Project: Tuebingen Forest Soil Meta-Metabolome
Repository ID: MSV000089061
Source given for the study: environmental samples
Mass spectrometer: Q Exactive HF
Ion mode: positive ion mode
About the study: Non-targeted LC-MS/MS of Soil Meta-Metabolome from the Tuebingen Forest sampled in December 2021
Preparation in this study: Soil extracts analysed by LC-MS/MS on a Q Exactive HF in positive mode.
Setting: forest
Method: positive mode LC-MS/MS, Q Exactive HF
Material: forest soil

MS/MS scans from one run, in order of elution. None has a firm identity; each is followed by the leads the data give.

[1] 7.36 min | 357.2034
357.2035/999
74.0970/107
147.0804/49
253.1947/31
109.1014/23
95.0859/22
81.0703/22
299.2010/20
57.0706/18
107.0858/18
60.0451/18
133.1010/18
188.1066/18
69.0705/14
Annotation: Ion C20H30NaO4+, likely [M+Na]+ of C20H30O4; structure open.
Annotated peaks: 57.0706 C4H9+ | 69.0705 C5H9+ | 81.0703 C6H9+ | 95.0859 C7H11+ | 107.0858 C8H11+ | 109.1014 C8H13+ | 147.0804 C10H11O+ | 253.1947 C19H25+ | 299.2010 C20H27O2+ (H3NaO2 lost) | 357.2035 C20H30NaO4+ precursor

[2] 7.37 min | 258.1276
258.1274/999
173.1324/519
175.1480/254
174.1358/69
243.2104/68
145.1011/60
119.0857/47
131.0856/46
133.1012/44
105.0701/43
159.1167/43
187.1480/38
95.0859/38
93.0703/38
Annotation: Fragments with one fitting formula: 119.0857 C9H11+, 105.0701 C8H9+, 95.0859 C7H11+, 93.0703 C7H9+.

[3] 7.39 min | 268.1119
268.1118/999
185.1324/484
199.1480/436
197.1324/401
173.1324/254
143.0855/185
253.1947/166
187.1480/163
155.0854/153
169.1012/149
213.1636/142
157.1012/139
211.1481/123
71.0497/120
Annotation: Fragments with one fitting formula: 157.1012 C12H13+, 143.0855 C11H11+, 71.0497 C4H7O+.

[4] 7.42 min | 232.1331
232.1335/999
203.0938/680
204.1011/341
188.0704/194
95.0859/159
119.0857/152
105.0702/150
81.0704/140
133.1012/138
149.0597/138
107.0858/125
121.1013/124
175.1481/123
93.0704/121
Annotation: Likely 7-Diethylamino-4-methylcoumarin, CCN(CC)c1ccc2c(C)cc(=O)oc2c1 or a close isomer (C14H17NO2, [M+H]+).
Possible structures for C14H17NO2 [M+H]+ (probability): 31% 7-Diethylamino-4-methylcoumarin, CCN(CC)c1ccc2c(C)cc(=O)oc2c1 | 69% none of these
Annotated peaks: 81.0704 C6H9+ | 93.0704 C7H9+ | 95.0859 C7H11+ | 105.0702 C8H9+ | 107.0858 C8H11+ | 119.0857 C9H11+ | 149.0597 C9H9O2+ (C5H9N lost) | 188.0704 C11H10NO2+ (C3H8 lost) | 203.0938 C12H13NO2+• | 232.1335 C14H18NO2+ precursor

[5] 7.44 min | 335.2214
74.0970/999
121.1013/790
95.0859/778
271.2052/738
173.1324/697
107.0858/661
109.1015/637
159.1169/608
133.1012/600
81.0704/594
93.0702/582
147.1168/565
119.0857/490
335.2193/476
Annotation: Ion C20H31O4+, likely [M+H]+ of C20H30O4; structure open.
Possible structures for C20H30O4 [M+H]+ (probability): 12% C=CC1(C)CC(O)C2(CCC3C(C)(C(=O)O)CCCC3(C)C2=O)C1 | 6% CC1(C(=O)O)CCCC2(C)C3CCC4CC3(CCC12)CC4C(=O)O | 5% CC(C)C1=CC23CCC4C(C)(C(=O)O)CCCC4(C)C2CC1OO3 | 4% CC1C(=O)C23CCC4C(C)(C(=O)O)CCCC4(C)C2(O)CCC1C3 | 3% Agathic acid, C=C1CCC2C(C)(C(=O)O)CCCC2(C)C1CCC(C)=CC(=O)O | 70% none of these
Annotated peaks: 81.0704 C6H9+ | 93.0702 C7H9+ | 95.0859 C7H11+ | 107.0858 C8H11+ | 109.1015 C8H13+ | 119.0857 C9H11+ | 173.1324 C13H17+ | 271.2052 C19H27O+ (CH2O2 + H2O lost) | 335.2193 C20H31O4+ precursor

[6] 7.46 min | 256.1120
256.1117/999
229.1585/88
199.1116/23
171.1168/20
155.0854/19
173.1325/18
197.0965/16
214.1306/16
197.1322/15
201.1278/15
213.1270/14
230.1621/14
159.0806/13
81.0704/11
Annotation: Fragments with one fitting formula: 81.0704 C6H9+.

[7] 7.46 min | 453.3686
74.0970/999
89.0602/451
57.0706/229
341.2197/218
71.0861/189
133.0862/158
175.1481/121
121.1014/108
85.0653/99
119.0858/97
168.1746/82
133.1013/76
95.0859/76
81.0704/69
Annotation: Best ion formula, uncertain: C26H49N2O4+. Another ion of the same compound would help confirm this.
Annotated peaks: 57.0706 C4H9+ | 71.0861 C5H11+ | 74.0970 C4H12N+ | 81.0704 C6H9+ | 85.0653 C5H9O+ | 95.0859 C7H11+ | 119.0858 C9H11+ | 168.1746 C11H22N+ | 175.1481 C13H19+

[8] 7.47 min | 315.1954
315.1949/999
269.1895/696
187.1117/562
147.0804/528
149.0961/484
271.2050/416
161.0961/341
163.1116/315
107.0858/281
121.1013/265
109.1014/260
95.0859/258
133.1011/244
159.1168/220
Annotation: Ion C20H27O3+, likely [M+H]+ of C20H26O3; structure open. Class: Prenol lipids.
Annotated peaks: 95.0859 C7H11+ | 107.0858 C8H11+ | 109.1014 C8H13+ | 147.0804 C10H11O+ | 149.0961 C10H13O+ | 161.0961 C11H13O+ | 163.1116 C11H15O+ | 187.1117 C13H15O+ | 269.1895 C19H25O+ (CH2O2 lost) | 315.1949 C20H27O3+ precursor

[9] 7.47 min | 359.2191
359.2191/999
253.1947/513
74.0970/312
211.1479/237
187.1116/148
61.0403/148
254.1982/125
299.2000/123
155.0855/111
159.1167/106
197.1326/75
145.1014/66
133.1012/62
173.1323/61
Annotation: Ion C20H32NaO4+, likely [M+Na]+ of C20H32O4; structure open.
Annotated peaks: 155.0855 C12H11+ | 173.1323 C13H17+ | 187.1116 C13H15O+ | 197.1326 C15H17+ | 253.1947 C19H25+ | 299.2000 C20H27O2+ (H5NaO2 lost) | 359.2191 C20H32NaO4+ precursor

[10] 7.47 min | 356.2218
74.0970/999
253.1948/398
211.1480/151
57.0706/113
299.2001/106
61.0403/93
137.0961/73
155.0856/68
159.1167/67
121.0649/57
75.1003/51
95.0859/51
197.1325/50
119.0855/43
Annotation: Best ion formula, uncertain: C22H30NO3+. Another ion of the same compound would help confirm this.
Annotated peaks: 57.0706 C4H9+ | 74.0970 C4H12N+ | 95.0859 C7H11+ | 119.0855 C9H11+ | 121.0649 C8H9O+ | 137.0961 C9H13O+ | 155.0856 C12H11+ | 197.1325 C15H17+ | 211.1480 C16H19+ | 253.1948 C19H25+ | 299.2001 C20H27O2+ (C2H3NO lost)

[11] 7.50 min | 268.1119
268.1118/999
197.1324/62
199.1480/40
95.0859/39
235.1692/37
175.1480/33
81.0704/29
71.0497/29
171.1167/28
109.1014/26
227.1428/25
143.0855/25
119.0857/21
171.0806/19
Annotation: Fragments with one fitting formula: 143.0855 C11H11+, 119.0857 C9H11+, 109.1014 C8H13+, 95.0859 C7H11+, 81.0704 C6H9+, 71.0497 C4H7O+.

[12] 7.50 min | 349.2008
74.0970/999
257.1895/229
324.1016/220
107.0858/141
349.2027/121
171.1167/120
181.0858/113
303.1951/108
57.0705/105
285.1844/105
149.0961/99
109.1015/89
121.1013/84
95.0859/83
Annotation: Ion C20H29O5+, likely [M+H]+ of C20H28O5; structure open. Some main peaks are unassigned, so the spectrum may be mixed.

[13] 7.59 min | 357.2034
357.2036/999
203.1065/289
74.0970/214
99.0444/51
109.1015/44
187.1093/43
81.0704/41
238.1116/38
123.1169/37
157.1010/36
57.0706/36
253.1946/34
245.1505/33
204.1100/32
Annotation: Ion C20H30NaO4+, likely [M+Na]+ of C20H30O4; structure open.
Annotated peaks: 57.0706 C4H9+ | 81.0704 C6H9+ | 99.0444 C5H7O2+ | 109.1015 C8H13+ | 123.1169 C9H15+ | 157.1010 C12H13+ | 187.1093 C11H16NaO+ | 203.1065 C13H15O2+ | 253.1946 C19H25+ | 357.2036 C20H30NaO4+ precursor

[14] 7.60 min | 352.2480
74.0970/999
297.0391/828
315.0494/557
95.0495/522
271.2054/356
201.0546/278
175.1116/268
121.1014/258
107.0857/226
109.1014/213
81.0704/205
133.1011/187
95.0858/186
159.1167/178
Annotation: Best ion formula, uncertain: C20H34NO4+.
Annotated peaks: 81.0704 C6H9+ | 95.0495 C6H7O+ | 95.0858 C7H11+ | 107.0857 C8H11+ | 109.1014 C8H13+ | 175.1116 C12H15O+ | 271.2054 C19H27O+ (CH7NO3 lost)

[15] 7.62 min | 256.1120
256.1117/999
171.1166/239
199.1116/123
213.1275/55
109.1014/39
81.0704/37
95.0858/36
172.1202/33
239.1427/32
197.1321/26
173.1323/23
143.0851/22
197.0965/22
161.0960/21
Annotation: Fragments with one fitting formula: 161.0960 C11H13O+, 109.1014 C8H13+, 95.0858 C7H11+, 81.0704 C6H9+.

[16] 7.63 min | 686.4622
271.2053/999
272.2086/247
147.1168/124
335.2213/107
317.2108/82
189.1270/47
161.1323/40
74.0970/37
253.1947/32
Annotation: Ion C40H64NO8+, likely [M+NH4]+ of C40H60O8; structure open.
Annotated peaks: 161.1323 C12H17+ | 189.1270 C13H17O+ | 271.2053 C19H27O+ | 317.2108 C20H29O3+ | 335.2213 C20H31O4+

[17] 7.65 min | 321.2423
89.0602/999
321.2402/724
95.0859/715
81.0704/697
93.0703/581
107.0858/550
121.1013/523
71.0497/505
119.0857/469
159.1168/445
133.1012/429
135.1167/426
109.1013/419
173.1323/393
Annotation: Fragments with one fitting formula: 173.1323 C13H17+, 135.1167 C10H15+, 119.0857 C9H11+, 109.1013 C8H13+, 107.0858 C8H11+, 95.0859 C7H11+, 93.0703 C7H9+, 89.0602 C4H9O2+, 81.0704 C6H9+, 71.0497 C4H7O+.

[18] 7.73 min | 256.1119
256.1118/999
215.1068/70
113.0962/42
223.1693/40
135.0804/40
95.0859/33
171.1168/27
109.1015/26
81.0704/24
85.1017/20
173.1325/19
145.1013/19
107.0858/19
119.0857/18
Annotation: Fragments with one fitting formula: 135.0804 C9H11O+, 119.0857 C9H11+, 113.0962 C7H13O+, 109.1015 C8H13+, 107.0858 C8H11+, 95.0859 C7H11+, 85.1017 C6H13+, 81.0704 C6H9+.

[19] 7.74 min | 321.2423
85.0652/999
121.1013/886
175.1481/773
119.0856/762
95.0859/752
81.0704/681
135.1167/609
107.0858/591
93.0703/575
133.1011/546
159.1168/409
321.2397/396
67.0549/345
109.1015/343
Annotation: Ion C20H33O3+, likely [M+H]+ of C20H32O3; structure open.
Annotated peaks: 67.0549 C5H7+ | 81.0704 C6H9+ | 85.0652 C5H9O+ | 93.0703 C7H9+ | 95.0859 C7H11+ | 107.0858 C8H11+ | 109.1015 C8H13+ | 119.0856 C9H11+ | 135.1167 C10H15+ | 175.1481 C13H19+ | 321.2397 C20H33O3+ precursor

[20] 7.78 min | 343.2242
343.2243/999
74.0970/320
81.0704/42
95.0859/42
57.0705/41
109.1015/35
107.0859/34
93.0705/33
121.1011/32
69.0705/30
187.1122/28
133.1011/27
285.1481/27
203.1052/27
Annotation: Composition C20H32NaO3+; not identified further. Another ion of the same compound would help confirm this.

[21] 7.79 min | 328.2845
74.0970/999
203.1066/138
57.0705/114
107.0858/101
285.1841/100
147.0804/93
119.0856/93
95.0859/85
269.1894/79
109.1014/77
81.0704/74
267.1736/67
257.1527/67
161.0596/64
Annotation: Best ion formula, uncertain: C19H38NO3+.
Annotated peaks: 57.0705 C4H9+ | 74.0970 C4H12N+ | 81.0704 C6H9+ | 95.0859 C7H11+ | 107.0858 C8H11+ | 109.1014 C8H13+ | 119.0856 C9H11+ | 147.0804 C10H11O+

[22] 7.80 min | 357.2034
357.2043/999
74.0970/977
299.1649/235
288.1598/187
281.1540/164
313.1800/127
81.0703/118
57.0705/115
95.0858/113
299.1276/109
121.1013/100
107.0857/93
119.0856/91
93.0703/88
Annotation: Best ion formula, uncertain: C20H30NaO4+.

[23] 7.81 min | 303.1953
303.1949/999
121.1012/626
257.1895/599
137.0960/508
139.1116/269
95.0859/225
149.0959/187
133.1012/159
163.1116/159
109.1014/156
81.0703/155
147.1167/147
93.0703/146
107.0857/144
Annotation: Ion C19H27O3+, likely [M+H]+ of C19H26O3; structure open. Class: Prenol lipids.
Possible structures for C19H26O3 [M+H]+ (probability): 14% CC1(C(=O)O)CCCC2(C)C3=CCC4CC3(CCC12)CC4=O | 10% CC12CCCC3(COC1=O)C1CCC4CC1(CCC23)CC4=O | 5% CC12CCCC3(OC1=O)C2CCC12CC(=O)C(CCC13C)C2 | 71% none of these
Annotated peaks: 81.0703 C6H9+ | 93.0703 C7H9+ | 95.0859 C7H11+ | 107.0857 C8H11+ | 109.1014 C8H13+ | 137.0960 C9H13O+ | 139.1116 C9H15O+ | 149.0959 C10H13O+ | 163.1116 C11H15O+ | 257.1895 C18H25O+ (CH2O2 lost) | 303.1949 C19H27O3+ precursor

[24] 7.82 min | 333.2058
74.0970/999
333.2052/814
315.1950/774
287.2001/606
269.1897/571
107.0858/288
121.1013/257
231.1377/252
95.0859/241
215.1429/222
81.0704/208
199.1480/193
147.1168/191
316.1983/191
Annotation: Ion C20H29O4+, likely [M+H]+ of C20H28O4; structure open.
Annotated peaks: 81.0704 C6H9+ | 95.0859 C7H11+ | 107.0858 C8H11+ | 199.1480 C15H19+ | 215.1429 C15H19O+ | 231.1377 C15H19O2+ | 269.1897 C19H25O+ (CH2O2 + H2O lost) | 287.2001 C19H27O2+ (CH2O2 lost) | 315.1950 C20H27O3+ (H2O lost) | 333.2052 C20H29O4+ precursor

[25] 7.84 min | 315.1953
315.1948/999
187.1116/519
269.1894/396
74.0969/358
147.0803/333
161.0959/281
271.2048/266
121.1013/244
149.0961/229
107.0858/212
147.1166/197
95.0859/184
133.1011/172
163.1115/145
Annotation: Ion C20H27O3+, likely [M+H]+ of C20H26O3; structure open.
Possible structures for C20H26O3 [M+H]+ (probability): 6% 12-Oxograndiflorenic acid, C=C1CC23CCC4C(C)(C(=O)O)CCCC4(C)C2=CC(=O)C1C3 | 5% CC(C)c1ccc2c(c1)C(=O)CC1C(C)(C(=O)O)CCCC21C | 89% none of these
Annotated peaks: 95.0859 C7H11+ | 107.0858 C8H11+ | 147.0803 C10H11O+ | 149.0961 C10H13O+ | 161.0959 C11H13O+ | 163.1115 C11H15O+ | 187.1116 C13H15O+ | 269.1894 C19H25O+ (CH2O2 lost) | 315.1948 C20H27O3+ precursor

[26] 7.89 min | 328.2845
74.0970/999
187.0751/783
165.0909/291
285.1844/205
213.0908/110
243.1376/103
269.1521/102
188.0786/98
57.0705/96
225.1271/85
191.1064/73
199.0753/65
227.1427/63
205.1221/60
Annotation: Composition C19H38NO3+; not identified further. Some main peaks are unassigned, so the spectrum may be mixed.

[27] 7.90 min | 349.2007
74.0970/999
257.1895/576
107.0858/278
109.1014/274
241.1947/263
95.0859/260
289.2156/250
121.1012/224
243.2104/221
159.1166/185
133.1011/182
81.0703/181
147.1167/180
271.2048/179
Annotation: Ion C20H29O5+, likely [M+H]+ of C20H28O5; structure open.
Annotated peaks: 81.0703 C6H9+ | 95.0859 C7H11+ | 107.0858 C8H11+ | 109.1014 C8H13+ | 241.1947 C18H25+ | 243.2104 C18H27+ | 257.1895 C18H25O+ (C2H4O4 lost)

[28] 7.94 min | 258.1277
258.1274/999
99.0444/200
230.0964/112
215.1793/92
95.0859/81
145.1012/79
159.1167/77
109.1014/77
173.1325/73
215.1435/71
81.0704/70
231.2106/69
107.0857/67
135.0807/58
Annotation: Precursor loses C2H4 to 230.0964. Fragments with one fitting formula: 135.0807 C9H11O+, 109.1014 C8H13+, 107.0857 C8H11+, 99.0444 C5H7O2+, 95.0859 C7H11+, 81.0704 C6H9+.

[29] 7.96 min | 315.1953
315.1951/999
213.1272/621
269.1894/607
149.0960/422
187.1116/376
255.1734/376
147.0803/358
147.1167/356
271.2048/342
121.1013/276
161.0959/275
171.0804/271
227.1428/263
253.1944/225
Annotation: Ion C20H27O3+, likely [M+H]+ of C20H26O3; structure open.
Possible structures for C20H26O3 [M+H]+ (probability): 10% 12-Oxograndiflorenic acid, C=C1CC23CCC4C(C)(C(=O)O)CCCC4(C)C2=CC(=O)C1C3 | 7% CC(C)c1ccc2c(c1)C(=O)CC1C(C)(C(=O)O)CCCC21C | 5% C=CC1(C)C=C2CCC3C(C)(C(=O)O)CCCC3(C)C2=CC1=O (in silico) | 78% none of these
Annotated peaks: 147.0803 C10H11O+ | 149.0960 C10H13O+ | 161.0959 C11H13O+ | 171.0804 C12H11O+ | 187.1116 C13H15O+ | 213.1272 C15H17O+ | 227.1428 C16H19O+ (C4H8O2 lost) | 315.1951 C20H27O3+ precursor
